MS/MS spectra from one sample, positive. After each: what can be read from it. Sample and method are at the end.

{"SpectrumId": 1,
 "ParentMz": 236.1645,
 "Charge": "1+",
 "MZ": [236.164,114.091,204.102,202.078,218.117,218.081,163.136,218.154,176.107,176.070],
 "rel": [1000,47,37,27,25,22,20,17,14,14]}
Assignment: Ion C14H22NO2+, likely [M+H]+ of C14H21NO2; structure open. Observed at 177 s.

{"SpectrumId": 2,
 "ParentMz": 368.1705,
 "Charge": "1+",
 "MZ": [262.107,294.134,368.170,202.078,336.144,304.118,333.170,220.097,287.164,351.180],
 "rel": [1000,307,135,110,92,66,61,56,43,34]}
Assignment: Ion formula probably C18H26NO7+. (p = 0.62). Observed at 396 s.
Annotated peaks: 368.170 C18H26NO7+ precursor; 336.144 C17H22NO6+ loss of CH4O; 304.118 C16H18NO5+ loss of C2H8O2; 294.134 C15H20NO5+ loss of C3H6O2; 262.107 C14H16NO4+ loss of C4H10O3; 220.097 C12H14NO3+ loss of C6H12O4

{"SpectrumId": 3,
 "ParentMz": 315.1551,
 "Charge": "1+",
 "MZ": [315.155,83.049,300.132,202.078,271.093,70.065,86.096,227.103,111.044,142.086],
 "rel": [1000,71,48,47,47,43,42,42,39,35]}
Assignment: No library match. No confident formula. Fragments with one fitting formula: 142.086 C7H12NO2+, 111.044 C6H7O2+, 86.096 C5H12N+, 83.049 C5H7O+, 70.065 C4H8N+. Often a marker: 86.096 (leucine or isoleucine immonium), 70.065 (proline immonium); isomers are possible. Observed at 97 s.

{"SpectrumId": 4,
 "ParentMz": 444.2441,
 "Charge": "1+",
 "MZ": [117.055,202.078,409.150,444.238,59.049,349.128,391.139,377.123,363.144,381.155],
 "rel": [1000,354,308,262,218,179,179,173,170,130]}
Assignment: Tentatively COC(=O)COCCOCCOCCOCCOCCOCCOCC(=O)OC or a related isomer (C18H34O11, [M+NH4]+). Observed at 292 s.

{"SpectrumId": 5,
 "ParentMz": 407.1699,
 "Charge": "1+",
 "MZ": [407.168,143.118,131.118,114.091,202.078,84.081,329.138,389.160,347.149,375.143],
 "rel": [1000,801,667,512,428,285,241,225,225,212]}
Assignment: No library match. No confident formula. Neutral losses: H2O to 389.160, CH4O to 375.143, C2H4O2 to 347.149. Fragments with one fitting formula: 143.118 C7H15N2O+, 131.118 C6H15N2O+, 114.091 C6H12NO+, 84.081 C5H10N+. Often a marker: 84.081 (lysine or pipecolate immonium); isomers are possible. Observed at 390 s.

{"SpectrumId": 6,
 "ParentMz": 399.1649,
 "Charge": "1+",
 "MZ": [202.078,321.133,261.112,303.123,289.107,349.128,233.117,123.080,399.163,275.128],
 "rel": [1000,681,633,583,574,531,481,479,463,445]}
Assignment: Ion formula probably C19H27O9+. (p = 0.78). Observed at 364 s.
Annotated peaks: 399.163 C19H27O9+ precursor; 349.128 C18H21O7+ loss of CH6O2; 321.133 C17H21O6+ loss of C2H6O3; 303.123 C17H19O5+ loss of C2H8O4; 289.107 C16H17O5+ loss of C3H10O4; 275.128 C16H19O4+ loss of C3H8O5; 261.112 C15H17O4+ loss of C4H10O5; 233.117 C14H17O3+ loss of C5H10O6

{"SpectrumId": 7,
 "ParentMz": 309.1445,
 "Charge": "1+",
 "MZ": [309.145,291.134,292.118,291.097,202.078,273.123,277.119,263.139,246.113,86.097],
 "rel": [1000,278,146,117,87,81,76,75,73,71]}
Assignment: Ion formula probably C15H21N2O5+. (p = 0.60). Observed at 153 s.
Annotated peaks: 309.145 C15H21N2O5+ precursor; 292.118 C15H18NO5+ loss of NH3; 291.134 C15H19N2O4+ loss of H2O; 277.119 C14H17N2O4+ loss of CH4O; 273.123 C15H17N2O3+ loss of 2 H2O; 263.139 C14H19N2O3+ loss of CH2O2; 246.113 C14H16NO3+ loss of CH5NO2; 86.097 C5H12N+

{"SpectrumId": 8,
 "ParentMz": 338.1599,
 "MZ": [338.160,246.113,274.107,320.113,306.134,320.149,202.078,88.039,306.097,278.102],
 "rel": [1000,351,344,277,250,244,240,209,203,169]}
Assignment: Ion formula probably C17H24NO6+. This spectrum alone may not be enough to confirm it. (p = 0.65). Observed at 237 s.
Annotated peaks: 338.160 C17H24NO6+ precursor; 320.149 C17H22NO5+ loss of H2O; 306.134 C16H20NO5+ loss of CH4O; 278.102 C14H16NO5+ loss of C3H8O; 274.107 C15H16NO4+ loss of C2H8O2; 246.113 C14H16NO3+ loss of C3H8O3; 88.039 C3H6NO2+

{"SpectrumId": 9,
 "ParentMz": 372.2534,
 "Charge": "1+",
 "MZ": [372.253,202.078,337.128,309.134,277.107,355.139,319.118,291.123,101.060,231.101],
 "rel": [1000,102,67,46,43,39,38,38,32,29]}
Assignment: Ion formula probably C23H34NO3+. Observed at 284 s.

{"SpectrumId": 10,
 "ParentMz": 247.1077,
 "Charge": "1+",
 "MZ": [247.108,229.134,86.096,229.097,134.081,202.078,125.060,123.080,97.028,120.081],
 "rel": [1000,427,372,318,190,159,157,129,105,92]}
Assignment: Ion formula probably C13H15N2O3+. (p = 0.80). Observed at 136 s.
Annotated peaks: 247.108 C13H15N2O3+ precursor; 229.097 C13H13N2O2+ loss of H2O; 125.060 C7H9O2+ loss of C6H6N2O; 120.081 C8H10N+ loss of C5H5NO3; 97.028 C5H5O2+ loss of C8H10N2O

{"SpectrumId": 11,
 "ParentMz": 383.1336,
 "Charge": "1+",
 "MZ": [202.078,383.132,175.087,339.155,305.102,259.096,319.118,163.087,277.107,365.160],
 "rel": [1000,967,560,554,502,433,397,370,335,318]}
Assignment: Ion formula probably C18H23O9+. (p = 0.82). Observed at 277 s.
Annotated peaks: 383.132 C18H23O9+ precursor; 319.118 C17H19O6+ loss of CH2O2 + H2O; 305.102 C16H17O6+ loss of C2H6O3; 277.107 C15H17O5+ loss of C3H6O4; 259.096 C15H15O4+ loss of C3H8O5

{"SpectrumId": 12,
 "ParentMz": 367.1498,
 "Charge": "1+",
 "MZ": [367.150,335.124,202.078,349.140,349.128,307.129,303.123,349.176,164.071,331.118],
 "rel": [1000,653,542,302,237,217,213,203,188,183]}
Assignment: Ion C17H23N2O7+, likely [M+H]+ of C17H22N2O7; structure open. This scan alone may not settle the call. (p = 0.77). Observed at 214 s.
Annotated peaks: 367.150 C17H23N2O7+ precursor; 349.140 C17H21N2O6+ loss of H2O; 335.124 C16H19N2O6+ loss of CH4O; 307.129 C15H19N2O5+ loss of C2H4O2; 164.071 C9H10NO2+

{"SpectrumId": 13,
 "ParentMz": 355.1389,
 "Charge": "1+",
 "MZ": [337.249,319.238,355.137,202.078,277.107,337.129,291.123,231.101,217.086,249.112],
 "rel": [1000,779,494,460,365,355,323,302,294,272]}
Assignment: Ion C17H23O8+, likely [M+H]+ of C17H22O8; structure open. (p = 0.83). Observed at 269 s.
Annotated peaks: 355.137 C17H23O8+ precursor; 337.129 C17H21O7+ loss of H2O; 291.123 C16H19O5+ loss of CH2O2 + H2O; 277.107 C15H17O5+ loss of C2H6O3; 249.112 C14H17O4+ loss of C3H6O4; 231.101 C14H15O3+ loss of C3H8O5; 217.086 C13H13O3+ loss of C4H10O5

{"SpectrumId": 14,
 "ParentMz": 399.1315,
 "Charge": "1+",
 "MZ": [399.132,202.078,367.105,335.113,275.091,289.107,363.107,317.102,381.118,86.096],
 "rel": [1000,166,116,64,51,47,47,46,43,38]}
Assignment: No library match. Formula candidates: C18H24ClN2O6+ (score 0.49, explains 81%); C22H20N2NaO4+ (score 0.19, explains 77%). Neutral losses: CH4O to 367.105. Fragments with one fitting formula: 86.096 C5H12N+. Often a marker: 86.096 (leucine or isoleucine immonium); isomers are possible. Observed at 196 s.

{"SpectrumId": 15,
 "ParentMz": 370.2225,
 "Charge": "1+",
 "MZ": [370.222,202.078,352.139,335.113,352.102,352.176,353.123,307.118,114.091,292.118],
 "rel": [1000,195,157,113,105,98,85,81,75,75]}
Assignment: Ion formula probably C19H32NO6+. This spectrum alone may not be enough to confirm it. Observed at 187 s.

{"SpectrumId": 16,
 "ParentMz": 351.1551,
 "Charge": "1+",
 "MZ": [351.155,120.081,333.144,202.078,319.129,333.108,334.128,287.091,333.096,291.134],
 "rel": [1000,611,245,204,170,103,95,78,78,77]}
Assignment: Likely metal adduct ion. (p = 0.56). Observed at 184 s.

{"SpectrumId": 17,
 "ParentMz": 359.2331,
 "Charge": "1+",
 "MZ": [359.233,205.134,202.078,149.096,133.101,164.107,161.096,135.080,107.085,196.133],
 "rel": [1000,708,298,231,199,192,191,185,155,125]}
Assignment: Ion C21H31N2O3+, likely [M+H]+ of C21H30N2O3; structure open. (p = 0.79). Observed at 298 s.
Annotated peaks: 359.233 C21H31N2O3+ precursor; 205.134 C12H17N2O+ loss of C9H14O2; 196.133 C11H18NO2+ loss of C10H13NO; 164.107 C10H14NO+ loss of C11H17NO2; 161.096 C11H13O+ loss of C10H18N2O2; 149.096 C10H13O+; 135.080 C9H11O+; 133.101 C10H13+; 107.085 C8H11+

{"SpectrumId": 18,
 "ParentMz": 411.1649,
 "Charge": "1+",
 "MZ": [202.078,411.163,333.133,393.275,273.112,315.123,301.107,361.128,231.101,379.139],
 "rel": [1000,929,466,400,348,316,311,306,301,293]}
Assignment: Ion C20H27O9+, likely [M+H]+ of C20H26O9; structure open. (p = 0.89). Observed at 365 s.
Annotated peaks: 411.163 C20H27O9+ precursor; 379.139 C19H23O8+ loss of CH4O; 361.128 C19H21O7+ loss of CH6O2; 333.133 C18H21O6+ loss of C2H6O3; 315.123 C18H19O5+ loss of C2H8O4; 301.107 C17H17O5+ loss of C3H10O4; 273.112 C16H17O4+ loss of C4H10O5; 231.101 C14H15O3+ loss of C6H12O6

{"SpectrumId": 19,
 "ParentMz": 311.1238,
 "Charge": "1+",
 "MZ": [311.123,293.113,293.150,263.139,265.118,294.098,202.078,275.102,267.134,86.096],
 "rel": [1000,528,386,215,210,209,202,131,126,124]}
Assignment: Ion C14H19N2O6+, likely [M+H]+ of C14H18N2O6; structure open. (p = 0.83). Observed at 130 s.
Chance of each structure for C14H18N2O6 [M+H]+: NC(=O)CCC(NC(Cc1ccc(O)cc1)C(=O)O)C(=O)O (0.27); O=C(O)CCCCN=CC=C1C=C(C(=O)O)NC(C(=O)O)C1 (0.08); Glutamyltyrosine, NC(CCC(=O)NC(Cc1ccc(O)cc1)C(=O)O)C(=O)O (0.08); NC(CCC(=O)O)C(=O)C(N)(Cc1ccc(O)cc1)C(=O)O (0.03); Valine-betaxanthin, CC(C)C(N=CC=C1C=C(C(=O)O)NC(C(=O)O)C1)C(=O)O (0.03); not listed (0.51)
Annotated peaks: 311.123 C14H19N2O6+ precursor; 294.098 C14H16NO6+ loss of NH3; 293.113 C14H17N2O5+ loss of H2O; 275.102 C14H15N2O4+ loss of 2 H2O; 267.134 C13H19N2O4+ loss of CO2; 265.118 C13H17N2O4+ loss of CH2O2; 86.096 C5H12N+

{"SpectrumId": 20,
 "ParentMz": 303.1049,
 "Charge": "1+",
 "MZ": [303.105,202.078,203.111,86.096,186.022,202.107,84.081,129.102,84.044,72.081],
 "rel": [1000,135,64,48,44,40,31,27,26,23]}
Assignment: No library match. No confident formula. Fragments with one fitting formula: 129.102 C6H13N2O+, 86.096 C5H12N+, 84.081 C5H10N+, 84.044 C4H6NO+, 72.081 C4H10N+. Often a marker: 86.096 (leucine or isoleucine immonium), 84.081 (lysine or pipecolate immonium), 84.044 (glutamate or glutamine fragment); isomers are possible. Observed at 109 s.

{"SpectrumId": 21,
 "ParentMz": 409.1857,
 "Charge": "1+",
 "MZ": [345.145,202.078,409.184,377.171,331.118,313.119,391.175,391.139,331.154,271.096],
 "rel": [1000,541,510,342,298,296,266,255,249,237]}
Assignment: Ion C21H29O8+, likely [M+H]+ of C21H28O8; structure open. (p = 0.82). Observed at 324 s.
Annotated peaks: 409.184 C21H29O8+ precursor; 391.175 C21H27O7+ loss of H2O; 331.154 C19H23O5+ loss of C2H6O3; 331.118 C18H19O6+ loss of C3H10O2

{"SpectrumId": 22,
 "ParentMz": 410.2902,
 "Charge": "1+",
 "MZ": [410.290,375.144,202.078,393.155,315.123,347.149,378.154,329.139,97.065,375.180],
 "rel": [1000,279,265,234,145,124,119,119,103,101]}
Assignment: Ion formula probably C23H40NO5+. Observed at 316 s.

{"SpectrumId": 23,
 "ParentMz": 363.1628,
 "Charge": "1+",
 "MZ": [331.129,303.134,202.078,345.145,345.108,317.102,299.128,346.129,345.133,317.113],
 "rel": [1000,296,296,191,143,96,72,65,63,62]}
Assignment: Likely calcium adduct ion: CaC14H31N2O4S+. (p = 0.62). Observed at 184 s.

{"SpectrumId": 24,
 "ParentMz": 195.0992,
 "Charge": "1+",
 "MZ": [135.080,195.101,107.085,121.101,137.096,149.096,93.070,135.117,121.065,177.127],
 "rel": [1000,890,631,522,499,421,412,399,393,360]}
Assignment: Ion formula probably C9H16NaO3+. This spectrum alone may not be enough to confirm it. (p = 0.73). Observed at 367 s.
Annotated peaks: 195.101 C9H16NaO3+ precursor; 137.096 C9H13O+ loss of H3NaO2; 135.080 C9H11O+ loss of H5NaO2; 121.065 C8H9O+ loss of CH7NaO2; 107.085 C8H11+ loss of CH5NaO3; 93.070 C7H9+ loss of C2H7NaO3

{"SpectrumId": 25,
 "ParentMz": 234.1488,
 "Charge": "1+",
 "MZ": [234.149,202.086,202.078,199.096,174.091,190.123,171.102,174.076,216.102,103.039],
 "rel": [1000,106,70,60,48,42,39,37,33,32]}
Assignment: Ion formula probably C14H20NO2+. This spectrum alone may not be enough to confirm it. Observed at 200 s.

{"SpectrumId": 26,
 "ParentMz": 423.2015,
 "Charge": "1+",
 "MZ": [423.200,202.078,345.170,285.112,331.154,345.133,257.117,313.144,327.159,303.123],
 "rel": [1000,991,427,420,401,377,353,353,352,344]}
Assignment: Ion formula probably C22H31O8+. (p = 0.89). Observed at 405 s.
Annotated peaks: 423.200 C22H31O8+ precursor; 345.170 C20H25O5+ loss of C2H6O3; 345.133 C19H21O6+ loss of C3H10O2; 331.154 C19H23O5+ loss of C3H8O3; 327.159 C20H23O4+ loss of C2H8O4; 313.144 C19H21O4+ loss of C3H10O4; 303.123 C17H19O5+ loss of C5H12O3; 257.117 C16H17O3+ loss of C6H14O5

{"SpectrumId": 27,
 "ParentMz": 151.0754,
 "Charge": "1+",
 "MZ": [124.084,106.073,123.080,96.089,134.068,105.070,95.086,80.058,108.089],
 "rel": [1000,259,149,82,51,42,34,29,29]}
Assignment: The ion is C9H11O2+. May be an in-source fragment. Some main peaks are unassigned, so the spectrum may be mixed. Observed at 328 s.

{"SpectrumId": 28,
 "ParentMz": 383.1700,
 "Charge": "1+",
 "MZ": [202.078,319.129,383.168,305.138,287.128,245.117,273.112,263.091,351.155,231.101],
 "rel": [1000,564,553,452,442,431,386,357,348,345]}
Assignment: Ion C19H27O8+, likely [M+H]+ of C19H26O8; structure open. (p = 0.88). Observed at 332 s.
Annotated peaks: 383.168 C19H27O8+ precursor; 305.138 C17H21O5+ loss of C2H6O3; 287.128 C17H19O4+ loss of C2H8O4; 273.112 C16H17O4+ loss of C3H10O4; 263.091 C14H15O5+ loss of C5H12O3; 245.117 C15H17O3+ loss of C4H10O5; 231.101 C14H15O3+ loss of C5H12O5

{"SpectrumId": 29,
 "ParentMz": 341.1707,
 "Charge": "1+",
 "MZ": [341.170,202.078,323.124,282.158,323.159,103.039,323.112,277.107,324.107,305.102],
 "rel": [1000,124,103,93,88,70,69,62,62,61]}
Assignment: Ion formula probably C16H25N2O6+. This ion alone may not settle the call. (p = 0.76). Observed at 180 s.
Annotated peaks: 341.170 C16H25N2O6+ precursor; 323.159 C16H23N2O5+ loss of H2O; 282.158 C14H22N2O4+•; 277.107 C15H17O5+ loss of CH8N2O; 103.039 C4H7O3+

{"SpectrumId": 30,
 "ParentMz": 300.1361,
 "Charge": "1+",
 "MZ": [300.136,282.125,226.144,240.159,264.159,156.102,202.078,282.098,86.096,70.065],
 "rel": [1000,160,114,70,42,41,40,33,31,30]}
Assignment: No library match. Formula candidates: C14H23NO4P+ (score 0.72, explains 69%); C15H23ClNO3+ (score 0.26, explains 70%). If right, neutral C14H22NO4P, [M+H]+. If C14H23NO4P+: assigned ions: 282.125 C14H21NO3P+, 86.096 C5H12N+, 70.065 C4H8N+. Neutral losses: H2O to 282.125. Observed at 121 s.

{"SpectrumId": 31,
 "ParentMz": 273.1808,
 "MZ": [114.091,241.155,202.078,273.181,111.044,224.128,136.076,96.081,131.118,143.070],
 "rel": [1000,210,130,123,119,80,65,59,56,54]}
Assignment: Ion C13H25N2O4+, likely [M+H]+ of C13H24N2O4; structure open. Likely class: Fatty Acyls. (p = 0.95). Observed at 215 s.
Chance of each structure for C13H24N2O4 [M+H]+: NC(=O)CCCCCNC(=O)CCCCCC(=O)O (in silico) (0.07); COC(=O)CCCCC(=O)NCCCCCC(N)=O (in silico) (0.05); not listed (0.88)
Annotated peaks: 273.181 C13H25N2O4+ precursor; 241.155 C12H21N2O3+ loss of CH4O; 224.128 C12H18NO3+ loss of CH7NO; 143.070 C7H11O3+ loss of C6H14N2O; 136.076 C8H10NO+ loss of C5H15NO3; 131.118 C6H15N2O+ loss of C7H10O3; 114.091 C6H12NO+ loss of C7H13NO3; 111.044 C6H7O2+ loss of C7H18N2O2; 96.081 C6H10N+ loss of C7H15NO4

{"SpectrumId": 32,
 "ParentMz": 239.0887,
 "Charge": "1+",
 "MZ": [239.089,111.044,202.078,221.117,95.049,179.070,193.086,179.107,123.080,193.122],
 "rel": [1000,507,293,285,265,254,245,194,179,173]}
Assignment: Ion formula probably C10H16NaO5+. This ion alone may not settle the call. (p = 0.88). Observed at 254 s.
Annotated peaks: 239.089 C10H16NaO5+ precursor; 179.070 C10H11O3+ loss of H5NaO2; 111.044 C6H7O2+ loss of C4H9NaO3; 95.049 C6H7O+ loss of C4H9NaO4

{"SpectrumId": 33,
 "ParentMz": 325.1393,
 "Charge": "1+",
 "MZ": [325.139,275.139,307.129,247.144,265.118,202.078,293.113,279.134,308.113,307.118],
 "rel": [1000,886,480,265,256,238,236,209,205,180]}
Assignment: The ion is C15H21N2O6+. (p = 0.99). Observed at 182 s.
Annotated peaks: 325.139 C15H21N2O6+ precursor; 308.113 C15H18NO6+ loss of NH3; 307.129 C15H19N2O5+ loss of H2O; 293.113 C14H17N2O5+ loss of CH4O; 279.134 C14H19N2O4+ loss of CH2O2; 265.118 C13H17N2O4+ loss of C2H4O2; 247.144 C14H19N2O2+ loss of CH2O4

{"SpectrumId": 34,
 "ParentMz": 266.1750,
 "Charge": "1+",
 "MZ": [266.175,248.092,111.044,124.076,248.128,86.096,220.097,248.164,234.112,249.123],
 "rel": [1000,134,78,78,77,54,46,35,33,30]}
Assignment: Ion C15H24NO3+, likely [M+H]+ of C15H23NO3; structure open. (p = 0.74). Observed at 140 s.
Annotated peaks: 266.175 C15H24NO3+ precursor; 248.164 C15H22NO2+ loss of H2O; 124.076 C7H10NO+ loss of C8H14O2; 111.044 C6H7O2+ loss of C9H17NO; 86.096 C5H12N+ loss of C10H12O3

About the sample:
MS platform: Orbitrap Exploris 120
Preparation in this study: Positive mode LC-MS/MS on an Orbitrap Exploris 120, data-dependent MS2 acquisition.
Material: algal extract mixed with marine dissolved organic matter
Method: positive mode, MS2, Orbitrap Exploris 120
Dataset: DOM Interlab LCMS Study - Lab 19
Repository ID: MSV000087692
